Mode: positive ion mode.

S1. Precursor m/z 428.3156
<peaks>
93.071=10 C7H9+
110.097=58 C7H12N+
120.088=5
128.107=6 C7H14NO+
192.158=5
337.048=11
337.083=10
337.134=6
337.352=6
428.315=100 C27H42NO3+ precursor
</peaks>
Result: Ion formula probably C27H42NO3+. Retention 5.4 min.
Chance of each structure for C27H41NO3 [M+H]+: CC1=C2CC3C(CCC4CC(=O)CCC43C)C2CCC2(C1)OC1CCCN(O)C1C2C (0.27) | CC1=C2CC3C(CCC4CC(=O)CCC43C)C2CCC2(C1)CC1C(CC(C)CN1O)O2 (0.19) | CC1=C2CC3C(CCC4CC(=O)CCC43C)C2CCC2(C1)OC1CC(C)CNC1C2O (0.08) | something else (0.46)

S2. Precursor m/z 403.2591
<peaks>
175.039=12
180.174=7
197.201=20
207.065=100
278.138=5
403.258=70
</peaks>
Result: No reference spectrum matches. Tentative formulas, best first: C23H35N2O4+ (score 0.79, explains 70%). The first would be C23H34N2O4 as [M+H]+. Under C23H35N2O4+: fragment formulas: 278.138 C15H20NO4+, 207.065 C11H11O4+, 197.201 C12H25N2+, 180.174 C12H22N+, 175.039 C10H7O3+. Retention 5.0 min.

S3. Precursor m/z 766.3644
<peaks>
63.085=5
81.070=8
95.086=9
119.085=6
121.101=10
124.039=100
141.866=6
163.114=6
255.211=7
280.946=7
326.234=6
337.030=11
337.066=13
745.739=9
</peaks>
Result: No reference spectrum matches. No formula scored well. Fragments with one fitting formula: 124.039 C6H6NO2+, 121.101 C9H13+, 119.085 C9H11+, 95.086 C7H11+, 81.070 C6H9+. Retention 5.2 min.

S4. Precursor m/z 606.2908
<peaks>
124.112=100 C8H14N+
146.851=5
186.817=5
200.256=4
360.076=5
468.259=100 C25H34N5O4+ (loss of C7H6O3)
606.291=28 C32H40N5O7+ precursor
</peaks>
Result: Ion formula probably C32H40N5O7+. Another ion of the same compound would help confirm this. Retention 5.1 min.

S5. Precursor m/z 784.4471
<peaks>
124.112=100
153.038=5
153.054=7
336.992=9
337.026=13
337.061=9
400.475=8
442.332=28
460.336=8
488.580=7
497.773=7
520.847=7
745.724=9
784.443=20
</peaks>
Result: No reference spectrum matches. No formula scored well. Fragments with one fitting formula: 153.054 C8H9O3+, 124.112 C8H14N+. Retention 5.0 min.

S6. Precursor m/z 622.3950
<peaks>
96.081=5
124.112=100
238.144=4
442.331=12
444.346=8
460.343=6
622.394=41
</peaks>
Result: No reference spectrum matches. Tentative formulas, best first: C34H56NO9+ (score 0.65, explains 100%). Under C34H56NO9+: assigned ions: 460.343 C28H46NO4+, 444.346 C28H46NO3+, 442.331 C28H44NO3+, 238.144 C13H20NO3+. Losses from the precursor: C6H12O6 to 442.331. Retention 5.3 min.

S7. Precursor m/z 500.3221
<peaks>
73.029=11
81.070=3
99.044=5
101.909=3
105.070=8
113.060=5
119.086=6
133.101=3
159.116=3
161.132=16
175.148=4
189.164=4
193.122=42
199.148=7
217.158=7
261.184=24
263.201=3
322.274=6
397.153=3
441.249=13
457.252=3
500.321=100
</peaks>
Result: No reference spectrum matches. Tentative formulas, best first: C26H46NO8+ (score 0.37, explains 81%). Losses from the precursor: C3H9N to 441.249. Fragments with one fitting formula: 161.132 C12H17+, 159.116 C12H15+, 133.101 C10H13+, 119.086 C9H11+, 113.060 C6H9O2+, 105.070 C8H9+, 99.044 C5H7O2+, 81.070 C6H9+. Retention 4.8 min.

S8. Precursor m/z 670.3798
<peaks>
81.070=6 C6H9+
93.070=4 C7H9+
95.086=7 C7H11+
104.107=5
107.086=4 C8H11+
109.101=4 C8H13+
113.023=7 C5H5O3+
113.060=77 C6H9O2+
119.086=6 C9H11+
121.101=10 C9H13+
141.054=11 C7H9O3+
143.070=4 C7H11O3+
159.116=4 C12H15+
189.163=3 C14H21+
209.116=4 C12H17O3+
277.179=9 C17H25O3+
345.242=26 C22H33O3+
347.258=7 C22H35O3+
406.330=11 C25H44NO3+
584.377=5 C31H54NO9+ (loss of C3H2O3)
626.389=65 C33H56NO10+ (loss of CO2)
670.378=100 C34H56NO12+ precursor
</peaks>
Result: Ion formula probably C34H56NO12+. This scan alone may not settle the call. Retention 5.3 min.

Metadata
Organism or sample type: Capsicum annuum
Instrument: Orbitrap Fusion
This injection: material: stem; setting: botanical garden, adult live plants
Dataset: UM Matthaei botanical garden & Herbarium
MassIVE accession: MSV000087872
